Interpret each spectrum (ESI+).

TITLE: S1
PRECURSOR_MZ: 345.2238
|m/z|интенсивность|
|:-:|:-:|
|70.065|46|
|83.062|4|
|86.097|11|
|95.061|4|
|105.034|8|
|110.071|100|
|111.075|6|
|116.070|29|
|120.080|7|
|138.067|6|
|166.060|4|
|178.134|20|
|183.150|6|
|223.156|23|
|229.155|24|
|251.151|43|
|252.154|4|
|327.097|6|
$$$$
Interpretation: Fragments with one fitting formula: 116.070 C5H10NO2+, 86.097 C5H12N+, 70.065 C4H8N+. Commonly read as 70.065 (proline immonium), though other structures fit. Elutes at 192 s.

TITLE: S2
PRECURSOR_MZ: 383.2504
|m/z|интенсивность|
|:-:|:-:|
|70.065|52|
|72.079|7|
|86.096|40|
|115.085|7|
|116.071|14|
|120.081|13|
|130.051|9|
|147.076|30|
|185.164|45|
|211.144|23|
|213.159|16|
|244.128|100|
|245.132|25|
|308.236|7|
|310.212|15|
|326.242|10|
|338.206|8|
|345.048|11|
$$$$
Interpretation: Fragments with one fitting formula: 120.081 C8H10N+, 116.071 C5H10NO2+, 86.096 C5H12N+, 70.065 C4H8N+. Commonly read as 86.096 (leucine or isoleucine immonium), 70.065 (proline immonium), though other structures fit. Elutes at 183 s.

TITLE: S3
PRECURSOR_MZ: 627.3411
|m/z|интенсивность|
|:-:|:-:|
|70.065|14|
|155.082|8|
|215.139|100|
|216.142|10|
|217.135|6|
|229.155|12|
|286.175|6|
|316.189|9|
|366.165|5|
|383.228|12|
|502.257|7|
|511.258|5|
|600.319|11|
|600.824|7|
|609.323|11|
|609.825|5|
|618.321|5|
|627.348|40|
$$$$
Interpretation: Neutral losses: H2O to 609.323. Fragments with one fitting formula: 70.065 C4H8N+. Elutes at 177 s.

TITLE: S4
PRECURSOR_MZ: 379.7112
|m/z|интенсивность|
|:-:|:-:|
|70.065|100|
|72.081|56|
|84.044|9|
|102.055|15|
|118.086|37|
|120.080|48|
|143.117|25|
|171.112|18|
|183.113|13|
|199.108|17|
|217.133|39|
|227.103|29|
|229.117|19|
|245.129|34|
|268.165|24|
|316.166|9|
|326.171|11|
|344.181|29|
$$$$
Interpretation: Fragments with one fitting formula: 120.080 C8H10N+, 118.086 C5H12NO2+, 102.055 C4H8NO2+, 72.081 C4H10N+, 70.065 C4H8N+. Commonly read as 120.080 (phenylalanine immonium), 70.065 (proline immonium), though other structures fit. Elutes at 176 s.

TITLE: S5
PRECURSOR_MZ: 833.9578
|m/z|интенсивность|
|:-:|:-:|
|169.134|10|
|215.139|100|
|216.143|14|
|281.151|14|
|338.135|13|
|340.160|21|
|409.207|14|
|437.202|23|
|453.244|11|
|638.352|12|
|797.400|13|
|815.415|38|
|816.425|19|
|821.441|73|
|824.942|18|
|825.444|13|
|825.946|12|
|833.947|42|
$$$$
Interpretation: Fragments with one fitting formula: 169.134 C9H17N2O+. Elutes at 183 s.

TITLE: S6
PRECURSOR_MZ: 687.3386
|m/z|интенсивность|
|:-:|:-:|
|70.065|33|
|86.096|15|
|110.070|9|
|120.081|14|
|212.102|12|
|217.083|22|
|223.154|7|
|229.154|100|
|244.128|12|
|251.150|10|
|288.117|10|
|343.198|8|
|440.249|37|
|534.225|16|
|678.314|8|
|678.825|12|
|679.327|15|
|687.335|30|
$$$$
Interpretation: Fragments with one fitting formula: 120.081 C8H10N+, 86.096 C5H12N+, 70.065 C4H8N+. Commonly read as 70.065 (proline immonium), though other structures fit. Elutes at 195 s.

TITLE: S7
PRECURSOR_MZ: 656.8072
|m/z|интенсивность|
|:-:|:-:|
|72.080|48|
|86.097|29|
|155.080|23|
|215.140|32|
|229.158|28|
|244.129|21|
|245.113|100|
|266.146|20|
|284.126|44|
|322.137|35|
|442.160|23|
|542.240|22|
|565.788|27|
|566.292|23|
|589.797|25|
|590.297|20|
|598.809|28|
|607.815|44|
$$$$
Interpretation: Fragments with one fitting formula: 86.097 C5H12N+, 72.080 C4H10N+. Commonly read as 86.097 (leucine or isoleucine immonium), though other structures fit. Elutes at 170 s.

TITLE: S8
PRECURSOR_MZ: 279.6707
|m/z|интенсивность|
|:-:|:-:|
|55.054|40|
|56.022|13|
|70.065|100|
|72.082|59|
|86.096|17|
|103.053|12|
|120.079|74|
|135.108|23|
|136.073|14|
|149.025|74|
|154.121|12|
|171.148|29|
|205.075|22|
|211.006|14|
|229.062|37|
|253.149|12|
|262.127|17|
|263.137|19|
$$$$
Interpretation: Fragments with one fitting formula: 72.082 C4H10N+, 70.065 C4H8N+, 55.054 C4H7+. Commonly read as 70.065 (proline immonium), though other structures fit. Elutes at 171 s.

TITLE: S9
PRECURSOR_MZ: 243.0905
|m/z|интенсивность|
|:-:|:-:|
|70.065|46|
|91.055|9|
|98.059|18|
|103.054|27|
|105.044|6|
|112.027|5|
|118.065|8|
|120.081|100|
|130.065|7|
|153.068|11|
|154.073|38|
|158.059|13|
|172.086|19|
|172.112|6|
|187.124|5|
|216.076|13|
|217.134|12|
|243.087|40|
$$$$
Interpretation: Neutral losses: HCN to 216.076. Fragment formulas: 216.076 C11H10N3O2+, 172.086 C10H10N3+, 158.059 C10H8NO+, 103.054 C8H7+. Likely formula C12H10N4O2 ([M+H]+, ion C12H11N4O2+). Elutes at 193 s.

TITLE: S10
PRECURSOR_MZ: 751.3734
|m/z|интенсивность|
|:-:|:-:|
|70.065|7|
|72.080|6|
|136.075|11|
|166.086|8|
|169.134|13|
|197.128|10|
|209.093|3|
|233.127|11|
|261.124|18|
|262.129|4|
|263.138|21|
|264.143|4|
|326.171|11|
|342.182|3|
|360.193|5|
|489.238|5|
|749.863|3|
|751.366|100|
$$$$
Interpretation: Fragments: 326.171 C15H24N3O5+, 263.138 C14H19N2O3+, 261.124 C14H17N2O3+, 197.128 C10H17N2O2+, 169.134 C9H17N2O+, 136.075 C8H10NO+. [M+H]+ of C38H50N6O10; probably CC(C)C(NC(=O)C1CCCN1C(=O)C(N)Cc1ccc(O)cc1)C(=O)NC(CCC(=O)O)C(=O)N1CCCC1C(=O)NC(Cc1ccccc1)C(=O)O or a near isomer. Elutes at 168 s.
Possible structures for C38H50N6O10 [M+H]+ (probability): CC(C)C(NC(=O)C1CCCN1C(=O)C(N)Cc1ccc(O)cc1)C(=O)NC(CCC(=O)O)C(=O)N1CCCC1C(=O)NC(Cc1ccccc1)C(=O)O (0.71); CC(C)C(NC(=O)C(N)Cc1ccc(O)cc1)C(=O)N1CCCC1C(=O)NC(CCC(=O)O)C(=O)N1CCCC1C(=O)NC(Cc1ccccc1)C(=O)O (0.04); not listed (0.25)

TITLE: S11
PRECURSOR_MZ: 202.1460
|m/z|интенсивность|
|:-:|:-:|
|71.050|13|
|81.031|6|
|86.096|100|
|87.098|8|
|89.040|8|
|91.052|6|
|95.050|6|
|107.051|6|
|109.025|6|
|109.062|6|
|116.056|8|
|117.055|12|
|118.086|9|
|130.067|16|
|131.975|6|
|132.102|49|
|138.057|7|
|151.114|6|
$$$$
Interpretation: Fragments: 132.102 C6H14NO2+, 86.096 C5H12N+. Tentatively C4:0 N-Acyl Leucine, CCCC(=O)NC(CC(C)C)C(=O)O or a related isomer (C10H19NO3, [M+H]+). Class: Carboxylic acids and derivatives. Elutes at 189 s.
Possible structures for C10H19NO3 [M+H]+ (probability): C4:0 N-Acyl Leucine, CCCC(=O)NC(CC(C)C)C(=O)O (0.43); 2-(butanoylamino)hexanoic acid, CCCCC(NC(=O)CCC)C(=O)O (0.07); not listed (0.50)

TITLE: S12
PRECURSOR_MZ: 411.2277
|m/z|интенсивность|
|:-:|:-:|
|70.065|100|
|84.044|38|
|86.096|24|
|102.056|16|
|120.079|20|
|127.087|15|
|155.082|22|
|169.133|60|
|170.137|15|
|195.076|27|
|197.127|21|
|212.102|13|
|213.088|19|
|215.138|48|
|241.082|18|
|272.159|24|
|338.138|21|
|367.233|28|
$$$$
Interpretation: Neutral losses: CO2 to 367.233. Fragments with one fitting formula: 127.087 C6H11N2O+, 102.056 C4H8NO2+, 86.096 C5H12N+, 84.044 C4H6NO+, 70.065 C4H8N+. Commonly read as 86.096 (leucine or isoleucine immonium), 84.044 (glutamate or glutamine fragment), 70.065 (proline immonium), though other structures fit. Elutes at 182 s.

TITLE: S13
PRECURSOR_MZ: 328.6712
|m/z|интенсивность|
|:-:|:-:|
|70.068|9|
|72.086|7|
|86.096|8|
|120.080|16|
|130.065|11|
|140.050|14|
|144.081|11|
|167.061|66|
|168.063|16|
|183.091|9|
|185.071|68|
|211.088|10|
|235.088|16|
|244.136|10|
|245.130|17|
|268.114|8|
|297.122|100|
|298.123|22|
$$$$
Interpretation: Fragments with one fitting formula: 86.096 C5H12N+. Elutes at 181 s.

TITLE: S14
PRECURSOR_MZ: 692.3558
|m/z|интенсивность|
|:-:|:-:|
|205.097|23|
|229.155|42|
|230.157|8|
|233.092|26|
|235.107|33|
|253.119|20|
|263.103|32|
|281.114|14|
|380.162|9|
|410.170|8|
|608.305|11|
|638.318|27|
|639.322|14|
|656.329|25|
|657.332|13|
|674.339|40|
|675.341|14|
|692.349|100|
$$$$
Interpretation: Neutral losses: H2O to 674.339, 2 H2O to 656.329, 3 H2O to 638.318. Elutes at 174 s.

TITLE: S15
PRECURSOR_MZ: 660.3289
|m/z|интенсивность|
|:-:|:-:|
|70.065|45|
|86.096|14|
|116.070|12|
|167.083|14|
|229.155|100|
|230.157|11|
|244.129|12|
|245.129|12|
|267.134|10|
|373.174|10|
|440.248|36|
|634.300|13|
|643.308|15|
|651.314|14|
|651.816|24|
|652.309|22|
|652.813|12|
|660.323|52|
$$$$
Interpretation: Fragments with one fitting formula: 116.070 C5H10NO2+, 86.096 C5H12N+, 70.065 C4H8N+. Commonly read as 70.065 (proline immonium), though other structures fit. Elutes at 188 s.

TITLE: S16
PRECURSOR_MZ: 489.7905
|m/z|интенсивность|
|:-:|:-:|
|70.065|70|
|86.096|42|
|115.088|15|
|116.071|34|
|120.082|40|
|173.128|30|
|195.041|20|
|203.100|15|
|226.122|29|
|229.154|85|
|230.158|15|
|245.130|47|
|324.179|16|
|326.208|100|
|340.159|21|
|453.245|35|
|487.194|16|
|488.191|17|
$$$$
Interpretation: Fragments with one fitting formula: 116.071 C5H10NO2+, 86.096 C5H12N+, 70.065 C4H8N+. Commonly read as 86.096 (leucine or isoleucine immonium), 70.065 (proline immonium), though other structures fit. Elutes at 196 s.

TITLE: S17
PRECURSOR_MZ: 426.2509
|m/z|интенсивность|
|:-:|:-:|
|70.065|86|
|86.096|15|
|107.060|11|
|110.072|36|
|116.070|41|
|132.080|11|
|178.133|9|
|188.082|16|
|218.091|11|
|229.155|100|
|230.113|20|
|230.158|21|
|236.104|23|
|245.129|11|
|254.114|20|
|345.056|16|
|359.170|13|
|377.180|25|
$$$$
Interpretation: Fragments with one fitting formula: 132.080 C9H10N+, 116.070 C5H10NO2+, 107.060 C6H7N2+, 86.096 C5H12N+, 70.065 C4H8N+. Commonly read as 86.096 (leucine or isoleucine immonium), 70.065 (proline immonium), though other structures fit. Elutes at 186 s.

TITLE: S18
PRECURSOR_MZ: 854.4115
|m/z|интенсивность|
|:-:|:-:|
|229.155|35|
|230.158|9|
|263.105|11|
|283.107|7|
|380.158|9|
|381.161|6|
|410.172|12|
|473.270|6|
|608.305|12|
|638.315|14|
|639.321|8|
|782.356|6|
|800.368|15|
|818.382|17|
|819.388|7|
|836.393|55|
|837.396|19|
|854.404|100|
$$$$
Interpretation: Neutral losses: H2O to 836.393, 2 H2O to 818.382, 3 H2O to 800.368. Elutes at 170 s.

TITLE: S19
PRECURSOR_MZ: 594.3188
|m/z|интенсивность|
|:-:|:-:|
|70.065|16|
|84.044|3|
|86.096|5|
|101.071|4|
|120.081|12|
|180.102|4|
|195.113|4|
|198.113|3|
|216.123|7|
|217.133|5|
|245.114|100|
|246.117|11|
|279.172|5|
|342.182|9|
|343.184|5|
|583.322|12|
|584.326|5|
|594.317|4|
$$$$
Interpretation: Fragments with one fitting formula: 120.081 C8H10N+, 86.096 C5H12N+, 70.065 C4H8N+. Commonly read as 70.065 (proline immonium), though other structures fit. Elutes at 190 s.

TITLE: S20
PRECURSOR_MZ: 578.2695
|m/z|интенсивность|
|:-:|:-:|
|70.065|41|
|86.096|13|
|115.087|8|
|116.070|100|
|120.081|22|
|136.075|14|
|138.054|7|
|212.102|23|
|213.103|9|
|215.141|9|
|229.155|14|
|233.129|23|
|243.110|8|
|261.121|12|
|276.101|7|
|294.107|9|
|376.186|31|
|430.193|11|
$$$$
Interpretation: Fragments with one fitting formula: 120.081 C8H10N+, 116.070 C5H10NO2+, 115.087 C5H11N2O+, 86.096 C5H12N+, 70.065 C4H8N+. Commonly read as 120.081 (phenylalanine immonium), 70.065 (proline immonium), though other structures fit. Elutes at 174 s.

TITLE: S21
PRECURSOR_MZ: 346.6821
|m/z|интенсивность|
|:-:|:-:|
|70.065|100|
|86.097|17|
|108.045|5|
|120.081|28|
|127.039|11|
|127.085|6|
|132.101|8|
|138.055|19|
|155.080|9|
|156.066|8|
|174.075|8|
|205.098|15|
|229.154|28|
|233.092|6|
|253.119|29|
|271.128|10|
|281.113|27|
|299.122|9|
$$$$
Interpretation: Fragments with one fitting formula: 138.055 C7H8NO2+, 127.039 C6H7O3+, 120.081 C8H10N+, 86.097 C5H12N+, 70.065 C4H8N+. Commonly read as 120.081 (phenylalanine immonium), 86.097 (leucine or isoleucine immonium), 70.065 (proline immonium), though other structures fit. Elutes at 178 s.

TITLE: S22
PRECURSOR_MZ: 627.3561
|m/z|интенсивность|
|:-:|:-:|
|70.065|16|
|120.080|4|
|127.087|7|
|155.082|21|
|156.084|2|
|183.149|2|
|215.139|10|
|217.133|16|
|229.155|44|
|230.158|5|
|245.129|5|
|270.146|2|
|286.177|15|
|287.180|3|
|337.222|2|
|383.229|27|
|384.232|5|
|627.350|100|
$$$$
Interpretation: Fragment formulas: 383.229 C18H31N4O5+, 229.155 C11H21N2O3+, 155.082 C7H11N2O2+, 70.065 C4H8N+. Tentatively Isoleucine, L-prolyl-phenylalanyl-prolylglycyl-prolyl-, CCC(C)C(NC(=O)C1CCCN1C(=O)CNC(=O)C1CCCN1C(=O)C(Cc1ccccc1)NC(=O)C1CCCN1)C(=O)O or a related isomer (C32H46N6O7, [M+H]+). Class: Polypeptides. Elutes at 184 s.
Possible structures for C32H46N6O7 [M+H]+ (probability): Isoleucine, L-prolyl-phenylalanyl-prolylglycyl-prolyl-, CCC(C)C(NC(=O)C1CCCN1C(=O)CNC(=O)C1CCCN1C(=O)C(Cc1ccccc1)NC(=O)C1CCCN1)C(=O)O (0.70); CC(C)CC(NC(=O)C1CCCN1C(=O)CNC(=O)C1CCCN1C(=O)C(Cc1ccccc1)NC(=O)C1CCCN1)C(=O)O (in silico) (0.03); not listed (0.27)

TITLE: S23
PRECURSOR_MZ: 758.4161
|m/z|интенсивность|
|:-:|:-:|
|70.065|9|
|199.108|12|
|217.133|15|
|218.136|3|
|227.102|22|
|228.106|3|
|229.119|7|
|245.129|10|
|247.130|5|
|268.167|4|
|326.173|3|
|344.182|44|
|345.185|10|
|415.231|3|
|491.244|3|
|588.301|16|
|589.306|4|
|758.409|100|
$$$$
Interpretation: Peaks explained: 245.129 C14H17N2O2+, 217.133 C13H17N2O+, 199.108 C9H15N2O3+, 70.065 C4H8N+. Likely formula C37H55N7O10 ([M+H]+, ion C37H56N7O10+). Class: Carboxylic acids and derivatives. Elutes at 173 s.
Possible structures for C37H55N7O10 [M+H]+ (probability): CC(NC(=O)C(N)C(C)C)C(=O)N1CCCC1C(=O)NC(Cc1ccccc1)C(=O)N1CCCC1C(=O)NC(CCC(=O)O)C(=O)NC(C(=O)O)C(C)C (in silico) (0.22); not listed (0.78)

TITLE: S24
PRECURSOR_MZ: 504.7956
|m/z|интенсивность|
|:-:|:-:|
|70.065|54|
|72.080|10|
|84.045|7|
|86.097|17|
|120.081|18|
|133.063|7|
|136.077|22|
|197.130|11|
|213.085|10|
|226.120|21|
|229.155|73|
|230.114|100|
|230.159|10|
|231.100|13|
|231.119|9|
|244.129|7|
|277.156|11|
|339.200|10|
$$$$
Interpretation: Fragments with one fitting formula: 120.081 C8H10N+, 86.097 C5H12N+, 84.045 C4H6NO+, 72.080 C4H10N+, 70.065 C4H8N+. Commonly read as 120.081 (phenylalanine immonium), 86.097 (leucine or isoleucine immonium), 70.065 (proline immonium), though other structures fit. Elutes at 168 s.

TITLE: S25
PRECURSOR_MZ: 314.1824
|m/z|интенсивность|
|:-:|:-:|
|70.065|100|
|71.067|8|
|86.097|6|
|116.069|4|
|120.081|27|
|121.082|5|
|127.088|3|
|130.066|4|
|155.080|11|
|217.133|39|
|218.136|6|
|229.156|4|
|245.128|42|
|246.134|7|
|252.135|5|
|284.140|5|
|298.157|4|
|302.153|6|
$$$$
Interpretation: Fragments with one fitting formula: 120.081 C8H10N+, 86.097 C5H12N+, 70.065 C4H8N+. Commonly read as 120.081 (phenylalanine immonium), 70.065 (proline immonium), though other structures fit. Elutes at 186 s.

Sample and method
Instrument: Xevo G2 Q-Tof
Sample: run type: medium control
Dataset: Stachybotrys at
Keywords: spirolactans
Repository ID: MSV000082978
